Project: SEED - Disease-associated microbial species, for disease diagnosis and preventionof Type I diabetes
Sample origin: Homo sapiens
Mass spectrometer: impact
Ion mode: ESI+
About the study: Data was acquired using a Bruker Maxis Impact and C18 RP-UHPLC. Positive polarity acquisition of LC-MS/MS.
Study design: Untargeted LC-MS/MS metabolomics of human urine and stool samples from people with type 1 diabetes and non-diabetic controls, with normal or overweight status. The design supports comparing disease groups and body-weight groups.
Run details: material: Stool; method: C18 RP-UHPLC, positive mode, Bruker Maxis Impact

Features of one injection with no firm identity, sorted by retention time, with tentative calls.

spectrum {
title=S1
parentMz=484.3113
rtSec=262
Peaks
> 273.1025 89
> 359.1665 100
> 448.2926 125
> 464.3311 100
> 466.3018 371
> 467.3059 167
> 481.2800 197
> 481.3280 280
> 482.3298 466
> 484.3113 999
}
The ion is C26H46NO5S+. This scan alone may not settle the call.

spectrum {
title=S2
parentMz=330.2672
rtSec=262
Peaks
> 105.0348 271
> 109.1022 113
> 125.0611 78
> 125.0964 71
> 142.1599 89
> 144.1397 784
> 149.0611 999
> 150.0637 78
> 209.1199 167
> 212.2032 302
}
Best ion formula, uncertain: C18H36NO4+. This scan alone may not settle the call. Estimated probability 0.89.
Peak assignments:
  105.0348 C7H5O+
  109.1022 C8H13+
  125.0611 C7H9O2+
  125.0964 C8H13O+
  142.1599 C9H20N+
  144.1397 C8H18NO+
  149.0611 C9H9O2+
  212.2032 C13H26NO+

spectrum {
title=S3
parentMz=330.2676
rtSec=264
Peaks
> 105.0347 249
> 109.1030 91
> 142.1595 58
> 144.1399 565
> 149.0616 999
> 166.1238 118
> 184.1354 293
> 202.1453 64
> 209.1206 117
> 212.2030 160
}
Best ion formula, uncertain: C18H36NO4+. Estimated probability 0.50.
Peak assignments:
  105.0347 C7H5O+
  109.1030 C8H13+
  142.1595 C9H20N+
  144.1399 C8H18NO+
  149.0616 C9H9O2+
  166.1238 C10H16NO+
  184.1354 C10H18NO2+
  202.1453 C10H20NO3+
  212.2030 C13H26NO+

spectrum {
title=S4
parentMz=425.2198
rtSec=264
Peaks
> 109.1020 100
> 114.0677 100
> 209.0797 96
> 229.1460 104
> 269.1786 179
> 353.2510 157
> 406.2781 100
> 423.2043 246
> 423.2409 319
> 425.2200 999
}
Small ions: 109.1020 C8H13+.

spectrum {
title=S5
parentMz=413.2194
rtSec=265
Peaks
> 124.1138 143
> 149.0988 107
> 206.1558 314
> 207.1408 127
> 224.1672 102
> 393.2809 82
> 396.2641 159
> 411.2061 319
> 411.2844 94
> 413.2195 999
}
Best ion formula, uncertain: C19H34NaO8+. This ion alone may not settle the call. Much of the strong signal is not assigned to this ion.

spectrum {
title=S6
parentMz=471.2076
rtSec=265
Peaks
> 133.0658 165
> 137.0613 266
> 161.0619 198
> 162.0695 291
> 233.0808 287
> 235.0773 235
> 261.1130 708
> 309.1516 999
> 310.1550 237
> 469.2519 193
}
Best ion formula, uncertain: C26H31O8+. This scan alone may not settle the call.

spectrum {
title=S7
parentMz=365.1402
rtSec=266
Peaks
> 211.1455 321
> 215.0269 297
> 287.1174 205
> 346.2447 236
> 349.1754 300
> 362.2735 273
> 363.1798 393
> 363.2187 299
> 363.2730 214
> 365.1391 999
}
Best ion formula, uncertain: C20H22NaO5+. This ion alone may not settle the call. Much of the strong signal is not assigned to this ion.

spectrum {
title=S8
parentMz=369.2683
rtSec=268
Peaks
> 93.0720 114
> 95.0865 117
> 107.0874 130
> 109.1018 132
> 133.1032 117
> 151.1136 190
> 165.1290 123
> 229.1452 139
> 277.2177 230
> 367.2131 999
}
Best ion formula, uncertain: C21H37O5+. This scan alone may not settle the call.

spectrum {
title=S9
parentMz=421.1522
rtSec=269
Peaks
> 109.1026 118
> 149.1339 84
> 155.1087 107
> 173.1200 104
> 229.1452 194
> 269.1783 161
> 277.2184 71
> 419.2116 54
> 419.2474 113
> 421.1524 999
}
Small ions: 149.1339 C11H17+, 109.1026 C8H13+.

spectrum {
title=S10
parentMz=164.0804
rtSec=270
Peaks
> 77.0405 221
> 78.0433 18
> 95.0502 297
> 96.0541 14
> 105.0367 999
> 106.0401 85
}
Best ion formula, uncertain: C10H11O2+. What was isolated is the M+1 isotope of that ion.

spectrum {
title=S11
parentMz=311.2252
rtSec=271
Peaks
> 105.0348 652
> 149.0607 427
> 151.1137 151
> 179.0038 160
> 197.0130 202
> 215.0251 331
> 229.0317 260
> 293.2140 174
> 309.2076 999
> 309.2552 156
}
Best ion formula, uncertain: C18H31O4+. This scan alone may not settle the call.

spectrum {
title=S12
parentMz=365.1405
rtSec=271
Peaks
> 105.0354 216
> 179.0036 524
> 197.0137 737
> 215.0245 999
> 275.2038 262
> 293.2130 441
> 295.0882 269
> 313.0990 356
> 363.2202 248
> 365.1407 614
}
Best ion formula, uncertain: C20H22NaO5+. This ion alone may not settle the call. Much of the strong signal is not assigned to this ion.

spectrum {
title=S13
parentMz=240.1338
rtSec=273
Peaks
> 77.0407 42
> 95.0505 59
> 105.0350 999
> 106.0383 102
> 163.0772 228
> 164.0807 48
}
Tentative formulas, best first: C11H18N3O3+ 0.70. Top candidate: [M+H]+ of C11H17N3O3. Under C11H18N3O3+: peaks explained: 163.0772 C10H11O2+, 105.0350 C7H5O+, 95.0505 C6H7O+.

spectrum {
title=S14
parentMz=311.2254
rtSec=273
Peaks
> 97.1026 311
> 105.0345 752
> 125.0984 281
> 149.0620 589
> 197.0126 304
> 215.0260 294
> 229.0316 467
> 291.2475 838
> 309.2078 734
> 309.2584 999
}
Best ion formula, uncertain: C18H31O4+. This scan alone may not settle the call. Much of the strong signal is not assigned to this ion.

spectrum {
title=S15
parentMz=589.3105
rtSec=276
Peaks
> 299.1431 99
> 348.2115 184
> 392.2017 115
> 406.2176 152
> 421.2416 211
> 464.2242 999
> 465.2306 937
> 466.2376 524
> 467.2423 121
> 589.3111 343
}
Likely formula C33H40N4O6 ([M+H]+, ion C33H41N4O6+). Likely class: Tetrapyrroles and derivatives. Estimated probability 0.87.
Candidates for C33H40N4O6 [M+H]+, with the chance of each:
  CC=C1C(=CC2=NC(=Cc3[nH]c(CC4NC(=O)C(CC)=C4C)c(C)c3CCC(=O)O)C(CCC(=O)O)=C2C)NC(=O)C1C (in silico), p=13%
  something else, p=87%
Peak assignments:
  299.1431 C22H19O+
  348.2115 C15H30N3O6+
  392.2017 C28H26NO+
  406.2176 C29H28NO+
  464.2242 C31H30NO3+
  465.2306 C28H33O6+

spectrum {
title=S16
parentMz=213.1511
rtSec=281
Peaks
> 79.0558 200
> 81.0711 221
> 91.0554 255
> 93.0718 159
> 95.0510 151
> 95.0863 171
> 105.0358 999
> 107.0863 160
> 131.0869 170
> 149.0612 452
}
The ion is C12H21O3+. Much of the strong signal is not assigned to this ion.

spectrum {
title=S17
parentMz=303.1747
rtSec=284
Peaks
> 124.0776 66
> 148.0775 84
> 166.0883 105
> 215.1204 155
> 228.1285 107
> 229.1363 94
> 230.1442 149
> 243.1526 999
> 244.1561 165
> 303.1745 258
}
Tentative formulas, best first: C14H27N2O3S+ 0.43. Precursor loses C2H4O2 to 243.1526.

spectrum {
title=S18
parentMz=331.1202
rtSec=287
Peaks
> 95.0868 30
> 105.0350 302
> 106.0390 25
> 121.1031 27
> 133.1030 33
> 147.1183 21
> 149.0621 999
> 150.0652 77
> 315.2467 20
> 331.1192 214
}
Best ion formula, uncertain: C18H19O6+. This scan alone may not settle the call. Much of the strong signal is not assigned to this ion.

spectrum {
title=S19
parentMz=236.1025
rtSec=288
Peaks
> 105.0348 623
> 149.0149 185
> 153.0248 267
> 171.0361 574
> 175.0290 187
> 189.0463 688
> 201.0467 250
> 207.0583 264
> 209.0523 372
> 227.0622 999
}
No annotation.

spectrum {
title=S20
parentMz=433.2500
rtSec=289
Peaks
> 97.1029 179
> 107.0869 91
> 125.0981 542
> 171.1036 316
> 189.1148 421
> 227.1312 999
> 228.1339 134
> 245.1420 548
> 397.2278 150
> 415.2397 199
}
Precursor loses H2O to 415.2397, 2 H2O to 397.2278. Small ions: 107.0869 C8H11+, 97.1029 C7H13+.

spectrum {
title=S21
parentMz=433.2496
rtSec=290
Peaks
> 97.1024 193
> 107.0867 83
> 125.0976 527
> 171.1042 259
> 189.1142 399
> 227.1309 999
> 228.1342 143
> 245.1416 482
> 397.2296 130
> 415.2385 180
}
Tentative formulas, best first: C19H37N4O5S+ 0.09. Precursor loses H2O to 415.2385, 2 H2O to 397.2296. Small ions: 107.0867 C8H11+, 97.1024 C7H13+.

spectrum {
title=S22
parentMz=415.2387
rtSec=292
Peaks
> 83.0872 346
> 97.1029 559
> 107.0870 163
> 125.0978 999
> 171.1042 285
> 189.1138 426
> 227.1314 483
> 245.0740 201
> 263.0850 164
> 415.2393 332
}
Small ions: 125.0978 C8H13O+, 107.0870 C8H11+, 97.1029 C7H13+, 83.0872 C6H11+.

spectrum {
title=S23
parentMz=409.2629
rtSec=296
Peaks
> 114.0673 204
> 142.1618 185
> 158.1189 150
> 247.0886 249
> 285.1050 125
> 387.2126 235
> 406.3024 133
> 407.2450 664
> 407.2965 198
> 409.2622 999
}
Unassigned.

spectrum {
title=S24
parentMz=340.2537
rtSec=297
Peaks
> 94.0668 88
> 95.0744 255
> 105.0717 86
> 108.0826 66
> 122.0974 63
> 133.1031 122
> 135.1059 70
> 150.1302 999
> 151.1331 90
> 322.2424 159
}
Likely formula C19H33NO4 ([M+H]+, ion C19H34NO4+). Much of the strong signal is not assigned to this ion.

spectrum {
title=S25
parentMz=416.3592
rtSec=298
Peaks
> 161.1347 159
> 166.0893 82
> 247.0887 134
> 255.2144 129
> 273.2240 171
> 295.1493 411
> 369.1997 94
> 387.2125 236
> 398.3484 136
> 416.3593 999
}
Precursor loses H2O to 398.3484.

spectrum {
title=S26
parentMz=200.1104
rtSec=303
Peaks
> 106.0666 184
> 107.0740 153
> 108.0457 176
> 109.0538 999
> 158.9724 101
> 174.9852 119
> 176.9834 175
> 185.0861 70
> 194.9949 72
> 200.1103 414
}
Tentative formulas, best first: C10H18NOS+ 0.35.

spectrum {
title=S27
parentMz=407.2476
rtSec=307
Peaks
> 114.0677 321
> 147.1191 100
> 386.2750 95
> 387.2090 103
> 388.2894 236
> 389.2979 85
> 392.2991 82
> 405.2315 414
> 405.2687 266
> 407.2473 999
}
No confident match or formula.

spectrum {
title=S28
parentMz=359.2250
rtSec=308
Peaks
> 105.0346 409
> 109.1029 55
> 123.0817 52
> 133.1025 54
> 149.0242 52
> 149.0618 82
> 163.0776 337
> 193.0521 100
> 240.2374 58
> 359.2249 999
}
Small ions: 109.1029 C8H13+.

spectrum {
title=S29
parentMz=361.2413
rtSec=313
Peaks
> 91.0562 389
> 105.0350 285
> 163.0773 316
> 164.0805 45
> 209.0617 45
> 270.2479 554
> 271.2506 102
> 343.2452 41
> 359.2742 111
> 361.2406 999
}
No annotation.

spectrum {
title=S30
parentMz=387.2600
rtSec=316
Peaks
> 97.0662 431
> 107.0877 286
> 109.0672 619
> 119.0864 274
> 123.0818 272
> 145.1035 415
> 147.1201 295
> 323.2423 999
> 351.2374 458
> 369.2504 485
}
Precursor loses H2O to 369.2504, 2 H2O to 351.2374, CH2O2 + H2O to 323.2423.
